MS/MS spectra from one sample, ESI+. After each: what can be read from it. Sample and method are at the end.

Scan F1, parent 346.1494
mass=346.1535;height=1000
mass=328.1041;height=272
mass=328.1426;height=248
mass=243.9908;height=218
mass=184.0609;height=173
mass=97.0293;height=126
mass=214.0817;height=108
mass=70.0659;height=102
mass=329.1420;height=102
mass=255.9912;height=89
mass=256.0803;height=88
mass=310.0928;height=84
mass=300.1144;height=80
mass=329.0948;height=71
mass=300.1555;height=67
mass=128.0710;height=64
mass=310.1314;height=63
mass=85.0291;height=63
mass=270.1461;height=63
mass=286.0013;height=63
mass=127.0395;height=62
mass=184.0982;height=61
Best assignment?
Mass differences fit C6H10O5 to 184.0982. By mass alone: 128.0710 C6H10NO2+, 127.0395 C6H7O3+, 97.0293 C5H5O2+, 85.0291 C4H5O2+, 70.0659 C4H8N+. Commonly read as 70.0659 (proline immonium), though other structures fit. Eluted at 137 s.

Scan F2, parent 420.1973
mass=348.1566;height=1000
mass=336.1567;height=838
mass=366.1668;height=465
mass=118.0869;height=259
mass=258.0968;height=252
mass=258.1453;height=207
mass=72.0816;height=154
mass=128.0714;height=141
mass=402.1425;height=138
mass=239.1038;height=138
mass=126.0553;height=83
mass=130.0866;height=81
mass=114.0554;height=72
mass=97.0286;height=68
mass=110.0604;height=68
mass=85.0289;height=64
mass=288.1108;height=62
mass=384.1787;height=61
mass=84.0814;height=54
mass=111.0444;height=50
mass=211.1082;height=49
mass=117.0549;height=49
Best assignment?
Mass differences fit 3 H2O to 366.1668, C6H10O5 to 258.1453. Formula candidates: C17H30N3O9+ (score 0.52, explains 89%). If right, neutral C17H29N3O9, [M+H]+. Assuming C17H30N3O9+: fragments: 384.1787 C17H26N3O7+, 366.1668 C17H24N3O6+, 348.1566 C17H22N3O5+, 336.1567 C16H22N3O5+, 258.1453 C11H20N3O4+, 239.1038 C11H15N2O4+, 211.1082 C10H15N2O3+, 130.0866 C6H12NO2+, 128.0714 C6H10NO2+, 126.0553 C6H8NO2+, 118.0869 C5H12NO2+, 117.0549 C5H9O3+, 114.0554 C5H8NO2+, 111.0444 C6H7O2+, 110.0604 C6H8NO+, 97.0286 C5H5O2+, 85.0289 C4H5O2+, 84.0814 C5H10N+, 72.0816 C4H10N+. Eluted at 137 s.

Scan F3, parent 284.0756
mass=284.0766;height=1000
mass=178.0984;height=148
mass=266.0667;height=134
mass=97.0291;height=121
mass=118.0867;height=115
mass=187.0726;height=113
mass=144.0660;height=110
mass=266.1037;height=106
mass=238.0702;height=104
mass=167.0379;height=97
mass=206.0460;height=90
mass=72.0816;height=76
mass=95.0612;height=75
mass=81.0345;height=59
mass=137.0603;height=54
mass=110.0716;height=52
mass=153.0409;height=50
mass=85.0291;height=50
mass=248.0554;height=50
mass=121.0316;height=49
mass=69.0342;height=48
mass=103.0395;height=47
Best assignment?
Mass differences fit H2O to 266.0667, 2 H2O to 248.0554, CH2O2 to 238.0702. By mass alone: 144.0660 C6H10NO3+, 118.0867 C5H12NO2+, 110.0716 C5H8N3+, 103.0395 C4H7O3+, 97.0291 C5H5O2+, 95.0612 C5H7N2+, 85.0291 C4H5O2+, 81.0345 C5H5O+, 72.0816 C4H10N+, 69.0342 C4H5O+. Commonly read as 110.0716 (histidine immonium), though other structures fit. Eluted at 137 s.

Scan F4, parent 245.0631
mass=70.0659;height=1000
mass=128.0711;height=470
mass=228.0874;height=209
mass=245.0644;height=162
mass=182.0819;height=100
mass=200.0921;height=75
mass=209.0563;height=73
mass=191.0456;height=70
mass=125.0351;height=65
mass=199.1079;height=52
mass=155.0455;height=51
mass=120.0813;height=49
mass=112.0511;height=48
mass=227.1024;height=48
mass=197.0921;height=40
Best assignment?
By mass alone: 155.0455 C6H7N2O3+, 125.0351 C5H5N2O2+. Eluted at 137 s.

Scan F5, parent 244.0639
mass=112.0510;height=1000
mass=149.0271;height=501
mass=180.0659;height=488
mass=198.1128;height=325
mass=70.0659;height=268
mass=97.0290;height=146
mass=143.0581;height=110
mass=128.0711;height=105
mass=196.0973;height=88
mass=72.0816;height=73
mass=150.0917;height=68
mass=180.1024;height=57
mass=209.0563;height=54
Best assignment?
By mass alone: 150.0917 C9H12NO+, 128.0711 C6H10NO2+, 97.0290 C5H5O2+, 72.0816 C4H10N+, 70.0659 C4H8N+. Commonly read as 70.0659 (proline immonium), though other structures fit. Eluted at 137 s.

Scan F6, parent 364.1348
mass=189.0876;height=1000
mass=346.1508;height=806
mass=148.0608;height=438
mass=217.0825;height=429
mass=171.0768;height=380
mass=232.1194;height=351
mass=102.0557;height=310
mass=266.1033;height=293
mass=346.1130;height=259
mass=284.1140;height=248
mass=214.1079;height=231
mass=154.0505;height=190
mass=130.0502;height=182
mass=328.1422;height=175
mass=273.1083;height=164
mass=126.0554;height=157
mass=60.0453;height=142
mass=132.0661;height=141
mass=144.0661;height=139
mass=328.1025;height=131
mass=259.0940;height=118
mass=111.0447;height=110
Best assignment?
Tentatively Ser-Glu-Glu, NC(CO)C(=O)NC(CCC(=O)O)C(=O)NC(CCC(=O)O)C(=O)O or a related isomer (C13H21N3O9, [M+H]+). Eluted at 137 s.
Annotated peaks: 273.1083: C11H17N2O6+ (loss of C2H5NO3); 259.0940: C10H15N2O6+; 232.1194: C10H18NO5+; 217.0825: C8H13N2O5+; 214.1079: C10H16NO4+; 189.0876: C7H13N2O4+; 171.0768: C7H11N2O3+; 154.0505: C7H8NO3+; 148.0608: C5H10NO4+; 144.0661: C6H10NO3+; 132.0661: C5H10NO3+; 130.0502: C5H8NO3+; 126.0554: C6H8NO2+; 111.0447: C6H7O2+; 102.0557: C4H8NO2+; 60.0453: C2H6NO+

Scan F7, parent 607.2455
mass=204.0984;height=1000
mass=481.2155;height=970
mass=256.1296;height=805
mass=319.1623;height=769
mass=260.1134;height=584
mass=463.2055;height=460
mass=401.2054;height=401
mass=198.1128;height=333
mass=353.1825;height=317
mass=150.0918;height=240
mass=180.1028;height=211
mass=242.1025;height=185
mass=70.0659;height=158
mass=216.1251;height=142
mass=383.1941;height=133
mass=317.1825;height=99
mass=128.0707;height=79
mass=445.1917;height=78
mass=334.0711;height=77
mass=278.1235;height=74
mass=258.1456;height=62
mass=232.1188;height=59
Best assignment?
Formula candidates: C24H39N4O14+ (score 0.52, explains 94%). If right, neutral C24H38N4O14, [M+H]+. Assuming C24H39N4O14+: main product ions: 481.2155 C18H33N4O11+, 401.2054 C17H29N4O7+, 319.1623 C12H23N4O6+, 317.1825 C13H25N4O5+, 260.1134 C11H18NO6+, 258.1456 C11H20N3O4+, 256.1296 C11H18N3O4+, 242.1025 C11H16NO5+, 232.1188 C10H18NO5+, 204.0984 C7H14N3O4+, 198.1128 C10H16NO3+, 180.1028 C10H14NO2+, 150.0918 C9H12NO+, 128.0707 C6H10NO2+, 70.0659 C4H8N+. Eluted at 137 s.

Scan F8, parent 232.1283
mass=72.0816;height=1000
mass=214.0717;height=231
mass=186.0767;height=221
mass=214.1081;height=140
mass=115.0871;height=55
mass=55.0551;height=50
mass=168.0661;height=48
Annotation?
C9H18N3O4+; most likely C9H17N3O4 as [M+H]+. No structure assigned. Eluted at 137 s.
Annotated peaks: 186.0767: C8H12NO4+ (loss of CH6N2); 168.0661: C8H10NO3+ (loss of CH8N2O); 115.0871: C5H11N2O+; 72.0816: C4H10N+; 55.0551: C4H7+

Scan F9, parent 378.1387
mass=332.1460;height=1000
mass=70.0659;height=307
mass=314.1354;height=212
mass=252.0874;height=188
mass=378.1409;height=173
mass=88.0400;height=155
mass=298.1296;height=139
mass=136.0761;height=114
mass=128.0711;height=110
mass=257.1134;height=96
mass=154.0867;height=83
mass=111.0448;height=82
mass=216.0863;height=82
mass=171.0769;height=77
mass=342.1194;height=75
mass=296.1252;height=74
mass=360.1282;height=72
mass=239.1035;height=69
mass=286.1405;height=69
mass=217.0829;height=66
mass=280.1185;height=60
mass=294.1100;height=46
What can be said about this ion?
By mass alone: 171.0769 C7H11N2O3+, 154.0867 C8H12NO2+, 136.0761 C8H10NO+, 128.0711 C6H10NO2+, 111.0448 C6H7O2+, 88.0400 C3H6NO2+, 70.0659 C4H8N+. Commonly read as 70.0659 (proline immonium), though other structures fit. Eluted at 137 s.

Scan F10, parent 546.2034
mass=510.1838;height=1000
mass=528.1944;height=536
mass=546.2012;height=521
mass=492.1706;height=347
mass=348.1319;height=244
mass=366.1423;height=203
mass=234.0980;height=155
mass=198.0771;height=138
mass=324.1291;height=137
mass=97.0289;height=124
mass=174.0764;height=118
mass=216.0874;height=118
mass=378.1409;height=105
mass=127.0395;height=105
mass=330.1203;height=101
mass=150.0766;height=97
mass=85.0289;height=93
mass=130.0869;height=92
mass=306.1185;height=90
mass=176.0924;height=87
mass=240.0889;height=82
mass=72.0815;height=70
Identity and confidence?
Mass differences fit H2O to 528.1944, 2 H2O to 510.1838, C6H12O6 to 366.1423. By mass alone: 130.0869 C6H12NO2+, 127.0395 C6H7O3+, 97.0289 C5H5O2+, 85.0289 C4H5O2+, 72.0815 C4H10N+. Eluted at 138 s.

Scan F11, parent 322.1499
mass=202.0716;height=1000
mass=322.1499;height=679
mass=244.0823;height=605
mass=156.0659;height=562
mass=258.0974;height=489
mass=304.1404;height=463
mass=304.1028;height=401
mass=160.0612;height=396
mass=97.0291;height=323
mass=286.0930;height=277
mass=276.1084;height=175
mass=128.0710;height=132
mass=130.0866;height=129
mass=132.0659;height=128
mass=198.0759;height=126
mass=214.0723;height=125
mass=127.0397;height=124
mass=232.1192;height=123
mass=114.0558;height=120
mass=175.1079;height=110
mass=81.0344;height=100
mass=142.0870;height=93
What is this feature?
C13H24NO8+; most likely C13H23NO8 as [M+H]+. No structure assigned. Eluted at 138 s.
Annotated peaks: 322.1499: precursor; 304.1404: C13H22NO7+ (loss of H2O); 276.1084: C11H18NO7+ (loss of C2H6O); 258.0974: C11H16NO6+ (loss of C2H8O2); 244.0823: C10H14NO6+ (loss of C3H10O2); 232.1192: C10H18NO5+ (loss of C3H6O3); 202.0716: C8H12NO5+; 160.0612: C6H10NO4+; 156.0659: C7H10NO3+; 142.0870: C7H12NO2+; 132.0659: C5H10NO3+; 130.0866: C6H12NO2+; 128.0710: C6H10NO2+; 127.0397: C6H7O3+; 114.0558: C5H8NO2+; 97.0291: C5H5O2+; 81.0344: C5H5O+

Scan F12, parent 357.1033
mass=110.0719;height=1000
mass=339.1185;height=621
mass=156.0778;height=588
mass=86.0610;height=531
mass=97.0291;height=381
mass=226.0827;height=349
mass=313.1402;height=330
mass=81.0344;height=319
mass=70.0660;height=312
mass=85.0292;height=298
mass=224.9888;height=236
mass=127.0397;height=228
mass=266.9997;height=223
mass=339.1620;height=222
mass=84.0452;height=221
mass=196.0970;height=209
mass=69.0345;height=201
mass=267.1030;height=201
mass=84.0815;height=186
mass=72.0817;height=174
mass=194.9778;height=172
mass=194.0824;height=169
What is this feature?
By mass alone: 156.0778 C6H10N3O2+, 127.0397 C6H7O3+, 110.0719 C5H8N3+, 97.0291 C5H5O2+, 86.0610 C4H8NO+, 85.0292 C4H5O2+, 84.0815 C5H10N+, 84.0452 C4H6NO+, 81.0344 C5H5O+, 72.0817 C4H10N+, 70.0660 C4H8N+. Commonly read as 110.0719 (histidine immonium), 84.0815 (lysine or pipecolate immonium), 84.0452 (glutamate or glutamine fragment), though other structures fit. Eluted at 138 s.

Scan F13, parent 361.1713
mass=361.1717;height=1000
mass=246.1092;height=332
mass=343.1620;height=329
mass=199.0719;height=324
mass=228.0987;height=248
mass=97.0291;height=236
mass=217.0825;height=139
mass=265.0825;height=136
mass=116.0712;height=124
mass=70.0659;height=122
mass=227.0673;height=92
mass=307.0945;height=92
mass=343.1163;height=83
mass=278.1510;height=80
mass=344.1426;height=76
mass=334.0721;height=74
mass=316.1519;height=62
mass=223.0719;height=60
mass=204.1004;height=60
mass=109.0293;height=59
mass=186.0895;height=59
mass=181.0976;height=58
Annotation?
Ion formula probably C14H25N4O7+. This ion alone may not settle the call. Eluted at 138 s.
Annotated peaks: 361.1717: precursor; 343.1620: C14H23N4O6+ (loss of H2O); 316.1519: C13H22N3O6+ (loss of CH3NO); 265.0825: C12H13N2O5+ (loss of C2H12N2O2); 246.1092: C9H16N3O5+; 228.0987: C9H14N3O4+; 227.0673: C9H11N2O5+; 217.0825: C8H13N2O5+; 199.0719: C8H11N2O4+; 181.0976: C9H13N2O2+; 116.0712: C5H10NO2+; 109.0293: C6H5O2+; 97.0291: C5H5O2+; 70.0659: C4H8N+

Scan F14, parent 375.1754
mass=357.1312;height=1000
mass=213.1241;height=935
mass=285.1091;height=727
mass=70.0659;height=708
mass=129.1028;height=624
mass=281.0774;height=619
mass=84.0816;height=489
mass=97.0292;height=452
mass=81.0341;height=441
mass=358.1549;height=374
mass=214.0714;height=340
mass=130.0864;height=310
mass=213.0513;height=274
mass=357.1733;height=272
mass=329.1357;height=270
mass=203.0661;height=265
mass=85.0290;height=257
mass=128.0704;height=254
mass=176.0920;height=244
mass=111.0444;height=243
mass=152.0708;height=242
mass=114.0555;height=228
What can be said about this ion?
Mass differences fit C2H6O to 329.1357, C6H10O5 to 213.1241. By mass alone: 129.1028 C6H13N2O+, 114.0555 C5H8NO2+, 111.0444 C6H7O2+, 97.0292 C5H5O2+, 85.0290 C4H5O2+, 84.0816 C5H10N+, 81.0341 C5H5O+, 70.0659 C4H8N+. Commonly read as 84.0816 (lysine or pipecolate immonium), 70.0659 (proline immonium), though other structures fit. Eluted at 138 s.

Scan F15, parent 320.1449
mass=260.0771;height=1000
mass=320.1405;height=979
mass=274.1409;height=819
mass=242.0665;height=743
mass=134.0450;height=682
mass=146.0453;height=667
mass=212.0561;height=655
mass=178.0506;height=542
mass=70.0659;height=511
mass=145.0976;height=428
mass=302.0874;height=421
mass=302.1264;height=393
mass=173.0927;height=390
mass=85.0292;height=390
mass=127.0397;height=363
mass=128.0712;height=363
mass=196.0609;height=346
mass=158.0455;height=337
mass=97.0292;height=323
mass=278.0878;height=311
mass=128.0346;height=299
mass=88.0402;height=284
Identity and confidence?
Mass differences fit CH2O2 to 274.1409. By mass alone: 173.0927 C7H13N2O3+, 158.0455 C6H8NO4+, 145.0976 C6H13N2O2+, 128.0712 C6H10NO2+, 128.0346 C5H6NO3+, 127.0397 C6H7O3+, 97.0292 C5H5O2+, 88.0402 C3H6NO2+, 85.0292 C4H5O2+, 70.0659 C4H8N+. Commonly read as 70.0659 (proline immonium), though other structures fit. Eluted at 138 s.

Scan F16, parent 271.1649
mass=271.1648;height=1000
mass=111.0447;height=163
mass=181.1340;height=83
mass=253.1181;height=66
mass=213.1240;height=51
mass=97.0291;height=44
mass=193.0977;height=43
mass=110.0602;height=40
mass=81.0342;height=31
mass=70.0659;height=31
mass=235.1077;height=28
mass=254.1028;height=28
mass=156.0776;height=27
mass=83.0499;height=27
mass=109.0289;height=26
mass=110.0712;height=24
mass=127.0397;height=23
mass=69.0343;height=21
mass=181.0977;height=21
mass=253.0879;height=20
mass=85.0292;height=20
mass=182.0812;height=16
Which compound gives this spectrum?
By mass alone: 127.0397 C6H7O3+, 111.0447 C6H7O2+, 110.0712 C5H8N3+, 109.0289 C6H5O2+, 97.0291 C5H5O2+, 85.0292 C4H5O2+, 83.0499 C5H7O+, 81.0342 C5H5O+, 70.0659 C4H8N+, 69.0343 C4H5O+. Commonly read as 70.0659 (proline immonium), though other structures fit. Eluted at 138 s.

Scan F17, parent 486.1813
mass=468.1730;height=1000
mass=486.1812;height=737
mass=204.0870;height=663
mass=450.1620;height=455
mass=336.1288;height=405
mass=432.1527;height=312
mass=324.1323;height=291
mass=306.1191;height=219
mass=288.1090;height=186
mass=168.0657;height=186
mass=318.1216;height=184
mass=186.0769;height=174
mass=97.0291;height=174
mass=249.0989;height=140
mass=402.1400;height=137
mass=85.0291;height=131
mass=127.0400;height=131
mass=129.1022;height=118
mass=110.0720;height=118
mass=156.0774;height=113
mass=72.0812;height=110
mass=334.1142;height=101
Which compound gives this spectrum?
C18H32NO14+; most likely C18H31NO14 as [M+H]+. No structure assigned. Eluted at 139 s.
Annotated peaks: 486.1812: precursor; 468.1730: C18H30NO13+ (loss of H2O); 450.1620: C18H28NO12+ (loss of 2 H2O); 432.1527: C18H26NO11+ (loss of 3 H2O); 402.1400: C17H24NO10+ (loss of CH8O4); 334.1142: C13H20NO9+; 306.1191: C12H20NO8+; 288.1090: C12H18NO7+; 249.0989: C10H17O7+; 204.0870: C8H14NO5+; 186.0769: C8H12NO4+; 168.0657: C8H10NO3+; 127.0400: C6H7O3+; 97.0291: C5H5O2+; 85.0291: C4H5O2+; 72.0812: C4H10N+

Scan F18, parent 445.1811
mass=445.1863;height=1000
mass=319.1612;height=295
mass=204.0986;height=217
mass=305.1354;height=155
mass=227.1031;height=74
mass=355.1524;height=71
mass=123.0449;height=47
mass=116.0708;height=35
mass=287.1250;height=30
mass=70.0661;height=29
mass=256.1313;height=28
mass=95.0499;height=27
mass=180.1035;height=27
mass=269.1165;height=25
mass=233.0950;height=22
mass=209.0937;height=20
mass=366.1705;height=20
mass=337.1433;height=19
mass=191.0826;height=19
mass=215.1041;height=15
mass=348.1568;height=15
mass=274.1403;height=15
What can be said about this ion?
By mass alone: 123.0449 C7H7O2+, 116.0708 C5H10NO2+, 95.0499 C6H7O+, 70.0661 C4H8N+. Eluted at 139 s.

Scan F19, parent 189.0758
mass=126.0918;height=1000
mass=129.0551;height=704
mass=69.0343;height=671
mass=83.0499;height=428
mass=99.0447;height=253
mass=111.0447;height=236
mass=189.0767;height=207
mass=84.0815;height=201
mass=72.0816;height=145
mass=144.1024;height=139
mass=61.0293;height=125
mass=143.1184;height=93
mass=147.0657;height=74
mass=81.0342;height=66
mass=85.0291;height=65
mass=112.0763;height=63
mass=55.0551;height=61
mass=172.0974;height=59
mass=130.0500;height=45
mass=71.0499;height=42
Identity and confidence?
Mass differences fit C2H4O2 to 129.0551. By mass alone: 129.0551 C6H9O3+, 126.0918 C7H12NO+, 112.0763 C6H10NO+, 111.0447 C6H7O2+, 99.0447 C5H7O2+, 85.0291 C4H5O2+, 84.0815 C5H10N+, 83.0499 C5H7O+, 81.0342 C5H5O+, 69.0343 C4H5O+, 61.0293 C2H5O2+, 55.0551 C4H7+. Commonly read as 84.0815 (lysine or pipecolate immonium), though other structures fit. Eluted at 139 s.

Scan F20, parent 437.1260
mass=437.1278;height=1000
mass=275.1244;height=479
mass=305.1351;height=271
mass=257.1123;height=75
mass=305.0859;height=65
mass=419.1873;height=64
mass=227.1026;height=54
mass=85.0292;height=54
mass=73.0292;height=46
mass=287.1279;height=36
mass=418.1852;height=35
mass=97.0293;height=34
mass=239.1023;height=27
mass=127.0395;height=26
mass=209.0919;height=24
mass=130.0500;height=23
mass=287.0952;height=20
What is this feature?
Mass differences fit C5H8O4 to 305.0859. By mass alone: 127.0395 C6H7O3+, 97.0293 C5H5O2+, 85.0292 C4H5O2+, 73.0292 C3H5O2+. Eluted at 139 s.

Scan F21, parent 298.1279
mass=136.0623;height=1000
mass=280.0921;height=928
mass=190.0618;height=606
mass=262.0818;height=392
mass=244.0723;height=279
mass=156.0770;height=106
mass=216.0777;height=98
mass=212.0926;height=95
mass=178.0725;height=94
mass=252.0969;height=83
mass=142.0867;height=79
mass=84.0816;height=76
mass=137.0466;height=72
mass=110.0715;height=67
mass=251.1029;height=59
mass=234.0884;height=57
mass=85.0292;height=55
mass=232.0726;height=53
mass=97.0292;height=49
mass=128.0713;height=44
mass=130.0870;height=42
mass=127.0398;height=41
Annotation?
By mass alone: 156.0770 C6H10N3O2+, 142.0867 C7H12NO2+, 137.0466 C5H5N4O+, 136.0623 C5H6N5+, 110.0715 C5H8N3+, 85.0292 C4H5O2+, 84.0816 C5H10N+. Commonly read as 136.0623 (protonated adenine), though other structures fit. Eluted at 139 s.

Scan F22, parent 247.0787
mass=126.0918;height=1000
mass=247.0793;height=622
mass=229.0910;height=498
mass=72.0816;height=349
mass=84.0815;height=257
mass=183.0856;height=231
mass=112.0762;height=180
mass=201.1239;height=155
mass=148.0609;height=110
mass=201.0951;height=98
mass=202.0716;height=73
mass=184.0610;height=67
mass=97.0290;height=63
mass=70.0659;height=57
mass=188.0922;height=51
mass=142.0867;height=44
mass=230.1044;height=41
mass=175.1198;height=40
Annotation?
By mass alone: 126.0918 C7H12NO+, 112.0762 C6H10NO+, 97.0290 C5H5O2+. Eluted at 140 s.

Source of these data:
Source given for the study: cereal vinegar sediment (food)
Mass spectrometer: Q Exactive HF-X
Run details: material: cereal vinegar sediment; extract: 80% methanol; method: positive mode, HSS T3, Q Exactive HF-X
Dataset: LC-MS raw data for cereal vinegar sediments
Tags: cereal vinegar sediment, LC-MS
